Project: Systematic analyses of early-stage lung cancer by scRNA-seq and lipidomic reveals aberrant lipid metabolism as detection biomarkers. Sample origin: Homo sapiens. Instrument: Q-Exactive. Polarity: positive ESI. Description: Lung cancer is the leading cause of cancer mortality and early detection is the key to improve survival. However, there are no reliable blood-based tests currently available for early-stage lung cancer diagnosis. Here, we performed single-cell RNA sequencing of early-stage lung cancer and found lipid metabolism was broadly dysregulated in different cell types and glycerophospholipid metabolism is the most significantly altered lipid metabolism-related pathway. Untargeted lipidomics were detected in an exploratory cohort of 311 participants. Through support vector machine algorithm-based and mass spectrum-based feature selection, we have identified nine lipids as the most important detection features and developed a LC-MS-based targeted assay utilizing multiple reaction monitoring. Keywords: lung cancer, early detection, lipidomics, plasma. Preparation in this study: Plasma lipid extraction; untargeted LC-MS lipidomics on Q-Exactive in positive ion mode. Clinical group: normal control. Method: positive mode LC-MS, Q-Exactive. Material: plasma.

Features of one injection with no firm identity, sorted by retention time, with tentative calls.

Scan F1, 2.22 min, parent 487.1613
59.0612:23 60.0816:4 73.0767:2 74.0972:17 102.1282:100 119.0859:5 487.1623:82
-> Ion formula probably C20H34NaO8P2+. This ion alone may not settle the call. Some main peaks are unassigned, so the spectrum may be mixed.

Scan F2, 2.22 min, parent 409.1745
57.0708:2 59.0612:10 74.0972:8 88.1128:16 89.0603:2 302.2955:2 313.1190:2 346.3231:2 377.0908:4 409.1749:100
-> Fragments with one fitting formula: 89.0603 C4H9O2+, 88.1128 C5H14N+, 74.0972 C4H12N+, 59.0612 C2H7N2+, 57.0708 C4H9+. Tentative formulas, best first: C23H25N2O5+ 0.21.

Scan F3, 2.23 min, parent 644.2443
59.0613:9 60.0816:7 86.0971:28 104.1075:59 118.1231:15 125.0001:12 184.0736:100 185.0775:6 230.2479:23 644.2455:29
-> Fragments with one fitting formula: 118.1231 C6H16NO+, 104.1075 C5H14NO+, 86.0971 C5H12N+, 60.0816 C3H10N+, 59.0613 C2H7N2+. Possible markers: 104.1075 (choline).

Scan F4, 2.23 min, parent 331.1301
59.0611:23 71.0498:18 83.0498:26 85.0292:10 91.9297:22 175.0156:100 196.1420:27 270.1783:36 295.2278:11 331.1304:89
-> Fragments with one fitting formula: 85.0292 C4H5O2+, 59.0611 C2H7N2+.

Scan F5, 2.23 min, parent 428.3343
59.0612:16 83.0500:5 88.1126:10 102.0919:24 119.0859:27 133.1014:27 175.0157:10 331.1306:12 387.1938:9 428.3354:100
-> Likely formula C22H47NO5 ([M+Na]+, ion C22H47NNaO5+). This ion alone may not settle the call.
Peaks:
- 428.3354 C22H47NNaO5+ precursor
- 133.1014 C10H13+
- 119.0859 C9H11+
- 102.0919 C5H12NO+
- 88.1126 C5H14N+
- 83.0500 C5H7O+

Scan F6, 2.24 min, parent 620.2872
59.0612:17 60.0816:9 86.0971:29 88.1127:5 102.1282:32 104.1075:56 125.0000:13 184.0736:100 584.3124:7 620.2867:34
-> Fragments with one fitting formula: 104.1075 C5H14NO+, 102.1282 C6H16N+, 88.1127 C5H14N+, 86.0971 C5H12N+, 60.0816 C3H10N+, 59.0612 C2H7N2+. Possible markers: 104.1075 (choline).

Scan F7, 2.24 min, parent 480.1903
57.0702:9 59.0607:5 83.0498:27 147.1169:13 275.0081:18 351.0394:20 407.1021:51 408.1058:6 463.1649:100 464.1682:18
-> Ion formula probably C20H36NO8P2+.
Peaks:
- 463.1649 C20H33O8P2+
- 407.1021 C16H25O8P2+
- 351.0394 C12H17O8P2+
- 275.0081 C6H13O8P2+
- 147.1169 C11H15+
- 83.0498 C5H7O+
- 57.0702 C4H9+
Structure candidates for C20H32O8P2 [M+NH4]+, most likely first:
- COP1(=O)OCC2(CO1)COP(=O)(Oc1ccc(C(C)(C)C)cc1C(C)(C)C)OC2 (in silico): 0.12
- none of these: 0.88

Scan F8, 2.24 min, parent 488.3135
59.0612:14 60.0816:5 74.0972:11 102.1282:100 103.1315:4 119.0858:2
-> Fragments with one fitting formula: 102.1282 C6H16N+, 74.0972 C4H12N+, 59.0612 C2H7N2+.

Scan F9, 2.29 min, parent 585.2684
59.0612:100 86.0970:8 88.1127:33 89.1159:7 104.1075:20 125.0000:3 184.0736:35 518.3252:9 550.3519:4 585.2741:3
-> Fragments with one fitting formula: 104.1075 C5H14NO+, 88.1127 C5H14N+, 86.0970 C5H12N+, 59.0612 C2H7N2+. Possible markers: 104.1075 (choline).

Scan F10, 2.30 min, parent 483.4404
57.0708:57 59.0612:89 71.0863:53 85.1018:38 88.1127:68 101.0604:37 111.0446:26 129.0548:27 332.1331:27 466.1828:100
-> Likely formula C30H58O4 ([M+H]+, ion C30H59O4+). Some main peaks are unassigned, so the spectrum may be mixed.

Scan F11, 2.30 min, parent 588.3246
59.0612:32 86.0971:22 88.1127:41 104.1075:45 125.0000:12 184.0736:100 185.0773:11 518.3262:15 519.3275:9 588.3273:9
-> Fragments with one fitting formula: 104.1075 C5H14NO+, 88.1127 C5H14N+, 86.0971 C5H12N+, 59.0612 C2H7N2+. Possible markers: 104.1075 (choline).

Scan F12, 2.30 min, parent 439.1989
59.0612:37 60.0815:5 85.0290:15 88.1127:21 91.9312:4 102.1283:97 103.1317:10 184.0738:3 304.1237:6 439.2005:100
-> Fragments with one fitting formula: 102.1283 C6H16N+, 88.1127 C5H14N+, 85.0290 C4H5O2+, 59.0612 C2H7N2+. Possible markers: 85.0290 (the acylcarnitine marker). Tentative formulas, best first: C23H27N4O5+ 0.09.

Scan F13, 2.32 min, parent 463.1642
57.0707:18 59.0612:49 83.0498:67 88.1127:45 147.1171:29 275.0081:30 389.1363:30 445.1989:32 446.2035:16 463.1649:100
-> Ion formula probably C20H33O8P2+. This scan alone may not settle the call.
Peaks:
- 463.1649 C20H33O8P2+ precursor
- 275.0081 C6H13O8P2+
- 147.1171 C11H15+
- 83.0498 C5H7O+
- 57.0707 C4H9+
Structure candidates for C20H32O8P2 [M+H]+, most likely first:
- COP1(=O)OCC2(CO1)COP(=O)(Oc1ccc(C(C)(C)C)cc1C(C)(C)C)OC2 (in silico): 0.10
- none of these: 0.90

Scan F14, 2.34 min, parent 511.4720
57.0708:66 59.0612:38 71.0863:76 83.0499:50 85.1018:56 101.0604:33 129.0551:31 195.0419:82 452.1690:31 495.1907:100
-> Ion formula probably C32H63O4+. Some main peaks are unassigned, so the spectrum may be mixed.

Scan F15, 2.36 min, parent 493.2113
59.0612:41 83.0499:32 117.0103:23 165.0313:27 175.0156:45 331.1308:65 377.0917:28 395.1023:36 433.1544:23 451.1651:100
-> Ion formula probably C22H39O8P2+. This ion alone may not settle the call.
Peaks:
- 451.1651 C19H33O8P2+
- 433.1544 C19H31O7P2+
- 395.1023 C15H25O8P2+
- 377.0917 C15H23O7P2+
- 175.0156 C6H8O4P+
- 165.0313 C5H10O4P+
- 83.0499 C5H7O+

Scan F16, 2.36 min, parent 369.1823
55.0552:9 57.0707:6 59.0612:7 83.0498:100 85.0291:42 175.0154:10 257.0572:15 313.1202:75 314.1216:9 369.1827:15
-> Ion formula probably C21H25N2O4+. This scan alone may not settle the call.
Peaks:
- 369.1827 C21H25N2O4+ precursor
- 313.1202 C17H17N2O4+
- 257.0572 C13H9N2O4+
- 85.0291 C4H5O2+
- 83.0498 C5H7O+
- 59.0612 C2H7N2+
- 57.0707 C4H9+
- 55.0552 C4H7+

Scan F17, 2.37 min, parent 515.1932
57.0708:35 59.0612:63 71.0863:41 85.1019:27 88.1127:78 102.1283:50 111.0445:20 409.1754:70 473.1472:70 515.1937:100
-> Ion formula probably C22H38NaO8P2+. This ion alone may not settle the call.

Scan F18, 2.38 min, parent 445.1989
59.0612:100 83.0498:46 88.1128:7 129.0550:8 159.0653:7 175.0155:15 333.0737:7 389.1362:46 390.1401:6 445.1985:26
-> Mass differences fit C4H8 to 389.1362. Fragments with one fitting formula: 88.1128 C5H14N+, 59.0612 C2H7N2+. Tentative formulas, best first: C20H33N2O7S+ 0.09; C23H29N2O7+ 0.08.

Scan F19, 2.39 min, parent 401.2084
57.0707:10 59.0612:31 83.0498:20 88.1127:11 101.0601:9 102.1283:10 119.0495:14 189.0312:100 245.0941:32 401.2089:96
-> Ion formula probably C20H34O6P+.
Peaks:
- 401.2089 C20H34O6P+ precursor
- 245.0941 C11H18O4P+
- 189.0312 C7H10O4P+
- 119.0495 C8H7O+
- 101.0601 C5H9O2+
- 83.0498 C5H7O+
- 57.0707 C4H9+

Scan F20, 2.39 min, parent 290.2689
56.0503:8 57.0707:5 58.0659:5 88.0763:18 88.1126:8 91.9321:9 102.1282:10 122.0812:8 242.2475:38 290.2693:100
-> Tentatively N,N-bis(2-hydroxyethyl)dodecan-1-amine oxide, CCCCCCCCCCCC[N+]([O-])(CCO)CCO or a related isomer (C16H35NO3, [M+H]+). Likely class: Organonitrogen compounds.
Peaks:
- 290.2693 C16H36NO3+ precursor
- 242.2475 C15H32NO+
- 122.0812 C4H12NO3+
- 102.1282 C6H16N+
- 88.1126 C5H14N+
- 88.0763 C4H10NO+
- 58.0659 C3H8N+
- 57.0707 C4H9+
- 56.0503 C3H6N+
Structure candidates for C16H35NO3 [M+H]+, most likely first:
- N,N-bis(2-hydroxyethyl)dodecan-1-amine oxide, CCCCCCCCCCCC[N+]([O-])(CCO)CCO: 0.58
- none of these: 0.42

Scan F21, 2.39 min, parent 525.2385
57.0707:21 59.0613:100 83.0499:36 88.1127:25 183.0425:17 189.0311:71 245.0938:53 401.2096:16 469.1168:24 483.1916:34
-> Mass differences fit C3H6 to 483.1916. Fragments with one fitting formula: 88.1127 C5H14N+, 59.0613 C2H7N2+, 57.0707 C4H9+.

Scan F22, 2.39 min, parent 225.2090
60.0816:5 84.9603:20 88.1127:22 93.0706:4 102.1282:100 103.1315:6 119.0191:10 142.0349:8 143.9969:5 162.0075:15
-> Fragments with one fitting formula: 102.1282 C6H16N+, 88.1127 C5H14N+.

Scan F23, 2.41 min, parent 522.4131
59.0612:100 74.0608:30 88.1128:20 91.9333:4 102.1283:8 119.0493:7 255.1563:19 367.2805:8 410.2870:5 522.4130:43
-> Fragments with one fitting formula: 102.1283 C6H16N+, 88.1128 C5H14N+, 74.0608 C3H8NO+, 59.0612 C2H7N2+.

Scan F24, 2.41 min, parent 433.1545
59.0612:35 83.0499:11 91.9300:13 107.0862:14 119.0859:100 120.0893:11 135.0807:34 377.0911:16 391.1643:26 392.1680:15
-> Mass differences fit C4H8 to 377.0911. Fragments with one fitting formula: 107.0862 C8H11+, 59.0612 C2H7N2+. Tentative formulas, best first: C28H21N2O3+ 0.08.

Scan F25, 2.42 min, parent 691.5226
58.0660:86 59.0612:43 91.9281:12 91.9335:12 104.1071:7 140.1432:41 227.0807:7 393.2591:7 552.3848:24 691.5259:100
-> Fragments with one fitting formula: 140.1432 C9H18N+, 104.1071 C5H14NO+, 59.0612 C2H7N2+, 58.0660 C3H8N+.

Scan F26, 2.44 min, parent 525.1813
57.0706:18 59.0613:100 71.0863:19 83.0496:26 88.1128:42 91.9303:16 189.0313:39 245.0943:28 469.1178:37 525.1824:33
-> Mass differences fit C4H8 to 469.1178. Fragments with one fitting formula: 88.1128 C5H14N+, 71.0863 C5H11+, 59.0613 C2H7N2+, 57.0706 C4H9+. Tentative formulas, best first: C32H26N2NaO4+ 0.26; C26H29N4O6S+ 0.12.

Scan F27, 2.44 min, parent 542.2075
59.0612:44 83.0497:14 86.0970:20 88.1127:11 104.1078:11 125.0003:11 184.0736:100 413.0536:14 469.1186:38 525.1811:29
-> Ion formula probably C25H38NO8P2+.
Peaks:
- 525.1811 C25H35O8P2+
- 469.1186 C21H27O8P2+
- 413.0536 C17H19O8P2+
- 125.0003 C2H6O4P+
- 83.0497 C5H7O+

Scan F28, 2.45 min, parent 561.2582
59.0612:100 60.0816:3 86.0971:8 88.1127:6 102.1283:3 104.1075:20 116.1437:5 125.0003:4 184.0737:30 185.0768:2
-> Fragments with one fitting formula: 104.1075 C5H14NO+, 88.1127 C5H14N+, 86.0971 C5H12N+, 59.0612 C2H7N2+. Possible markers: 104.1075 (choline).

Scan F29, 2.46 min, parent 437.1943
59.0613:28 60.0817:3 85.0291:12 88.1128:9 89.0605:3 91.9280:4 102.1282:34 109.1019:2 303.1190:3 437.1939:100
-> Fragments with one fitting formula: 109.1019 C8H13+, 102.1282 C6H16N+, 89.0605 C4H9O2+, 88.1128 C5H14N+, 85.0291 C4H5O2+, 60.0817 C3H10N+, 59.0613 C2H7N2+. Possible markers: 85.0291 (the acylcarnitine marker). Tentative formulas, best first: C18H33N2O8S+ 0.10.

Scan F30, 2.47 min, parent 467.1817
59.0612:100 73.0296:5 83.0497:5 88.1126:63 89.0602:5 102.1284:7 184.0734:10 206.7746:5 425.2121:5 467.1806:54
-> Ion formula probably C24H32ClO7+. This ion alone may not settle the call. Some main peaks are unassigned, so the spectrum may be mixed.

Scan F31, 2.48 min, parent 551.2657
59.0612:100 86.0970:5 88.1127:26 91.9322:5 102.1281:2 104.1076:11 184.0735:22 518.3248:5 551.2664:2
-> Fragments with one fitting formula: 104.1076 C5H14NO+, 88.1127 C5H14N+, 86.0970 C5H12N+, 59.0612 C2H7N2+.

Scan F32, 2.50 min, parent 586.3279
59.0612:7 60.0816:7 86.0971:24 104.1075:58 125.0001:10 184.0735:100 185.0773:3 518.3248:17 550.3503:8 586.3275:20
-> Fragments with one fitting formula: 104.1075 C5H14NO+, 86.0971 C5H12N+, 60.0816 C3H10N+, 59.0612 C2H7N2+. Possible markers: 104.1075 (choline). Tentative formulas, best first: C35H44N3O5+ 0.25.

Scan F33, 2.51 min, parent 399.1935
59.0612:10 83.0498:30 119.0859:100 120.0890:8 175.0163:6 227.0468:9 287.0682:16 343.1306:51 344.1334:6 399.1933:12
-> Mass differences fit C4H8 to 343.1306. Fragments with one fitting formula: 119.0859 C9H11+, 59.0612 C2H7N2+. Tentative formulas, best first: C22H27N2O5+ 0.09.

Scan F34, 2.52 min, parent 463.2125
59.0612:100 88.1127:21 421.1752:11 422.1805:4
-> Fragments with one fitting formula: 88.1127 C5H14N+, 59.0612 C2H7N2+.
